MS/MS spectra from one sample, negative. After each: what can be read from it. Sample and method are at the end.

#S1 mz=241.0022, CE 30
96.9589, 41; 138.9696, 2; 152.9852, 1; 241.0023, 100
Tentative formulas, best first: C6H9O8S-, score 0.86. If right, neutral C6H10O8S, [M-H]-. Assuming C6H9O8S-: assigned ions: 138.9696 C2H3O5S-, 96.9589 HO4S-. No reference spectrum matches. RT 360 s.

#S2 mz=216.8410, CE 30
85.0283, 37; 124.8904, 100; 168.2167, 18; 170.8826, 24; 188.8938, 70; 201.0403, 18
Reads as inorganic or metal-containing ion. RT 188 s.

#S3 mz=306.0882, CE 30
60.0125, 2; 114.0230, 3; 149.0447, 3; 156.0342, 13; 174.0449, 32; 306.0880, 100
Precursor loses C5H8O4 to 174.0449. Tentative formulas, best first: C8H22NO7P2-, score 0.09. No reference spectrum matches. RT 330 s.

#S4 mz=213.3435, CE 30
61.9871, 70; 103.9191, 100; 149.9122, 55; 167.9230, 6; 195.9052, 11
Reads as inorganic or metal-containing ion. RT 177 s.

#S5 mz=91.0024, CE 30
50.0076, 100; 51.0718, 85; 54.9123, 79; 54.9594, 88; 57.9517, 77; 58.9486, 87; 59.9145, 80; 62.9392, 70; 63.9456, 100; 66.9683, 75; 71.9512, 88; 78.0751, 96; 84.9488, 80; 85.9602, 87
Reads as inorganic or metal-containing ion. RT 115 s.

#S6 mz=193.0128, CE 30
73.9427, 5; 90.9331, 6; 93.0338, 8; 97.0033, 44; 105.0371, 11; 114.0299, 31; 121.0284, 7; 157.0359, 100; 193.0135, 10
Tentative composition C9H5O5-. This ion alone may not settle the call. Some main peaks are unassigned, so the spectrum may be mixed. RT 335 s.

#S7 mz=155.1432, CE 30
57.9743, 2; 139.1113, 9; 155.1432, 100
Tentative composition C10H19O-. A better scan would help confirm this. RT 52 s.
Peaks: 155.1432 = precursor; 139.1113 = C9H15O-

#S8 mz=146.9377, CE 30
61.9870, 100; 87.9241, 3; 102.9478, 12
Reads as inorganic or metal-containing ion. A better scan would help confirm this. The spectrum may be mixed. RT 45 s.

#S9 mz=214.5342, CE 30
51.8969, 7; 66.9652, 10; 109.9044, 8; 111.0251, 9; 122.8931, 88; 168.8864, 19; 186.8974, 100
Reads as inorganic or metal-containing ion. RT 378 s.

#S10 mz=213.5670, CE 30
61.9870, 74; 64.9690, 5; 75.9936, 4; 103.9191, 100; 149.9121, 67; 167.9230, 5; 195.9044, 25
Reads as inorganic or metal-containing ion. The spectrum may be mixed. RT 152 s.

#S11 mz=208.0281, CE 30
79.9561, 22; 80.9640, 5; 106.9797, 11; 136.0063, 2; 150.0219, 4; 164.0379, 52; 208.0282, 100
Tentatively 2-(2-oxomorpholin-4-yl)ethanesulfonic acid, O=C1CN(CCS(=O)(=O)O)CCO1 (C6H11NO5S, [M-H]-). RT 314 s.
Peaks: 208.0282 = precursor; 164.0379 = C5H10NO3S-; 150.0219 = C4H8NO3S-; 106.9797 = C2H3O3S-; 80.9640 = HO3S-
Candidates for C6H11NO5S [M-H]-, with the chance of each: 0.59 2-(2-oxomorpholin-4-yl)ethanesulfonic acid, O=C1CN(CCS(=O)(=O)O)CCO1; 0.04 O=C1OCCC1NCCS(=O)(=O)O (in silico); 0.37 none of these

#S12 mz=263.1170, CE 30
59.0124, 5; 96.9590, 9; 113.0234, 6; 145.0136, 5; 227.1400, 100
Composition C11H20ClN2O3-; not identified further. This ion alone may not settle the call. RT 402 s.

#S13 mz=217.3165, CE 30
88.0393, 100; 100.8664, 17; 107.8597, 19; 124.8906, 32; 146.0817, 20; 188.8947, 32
No confident formula. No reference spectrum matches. RT 207 s.

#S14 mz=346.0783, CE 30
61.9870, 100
Tentative formulas, best first: C13H16NO10-, score 0.79. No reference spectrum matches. RT 152 s.

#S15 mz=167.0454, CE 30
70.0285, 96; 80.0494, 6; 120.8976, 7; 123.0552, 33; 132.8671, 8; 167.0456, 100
Likely formula C7H8N2O3 ([M-H]-, ion C7H7N2O3-). RT 243 s.
Peaks: 167.0456 = precursor; 123.0552 = C6H7N2O-; 80.0494 = C5H6N-; 70.0285 = C3H4NO-
Candidates for C7H8N2O3 [M-H]-, with the chance of each: 0.21 4-(2-cyanoethylamino)-4-oxobut-2-enoic acid, N#CCCNC(=O)C=CC(=O)O; 0.05 N-(prop-2-enoylcarbamoyl)prop-2-enamide, C=CC(=O)NC(=O)NC(=O)C=C; 0.74 none of these

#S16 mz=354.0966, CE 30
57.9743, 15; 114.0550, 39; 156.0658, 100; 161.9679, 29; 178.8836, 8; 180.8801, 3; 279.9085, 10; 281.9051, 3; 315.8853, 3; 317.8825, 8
Likely formula C13H21NO8 ([M+Cl]-, ion C13H21ClNO8-). This ion alone may not settle the call. RT 307 s.
Peaks: 156.0658 = C7H10NO3-; 114.0550 = C5H8NO2-

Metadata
Source: Arabidopsis thaliana
Instrument: Thermo Q Exactive HF hybrid Orbitrap
Method: HILIC amide, negative mode
Material: plant tissue
Data set: Arabidopsis Nit1 knockout metabolomics
Repository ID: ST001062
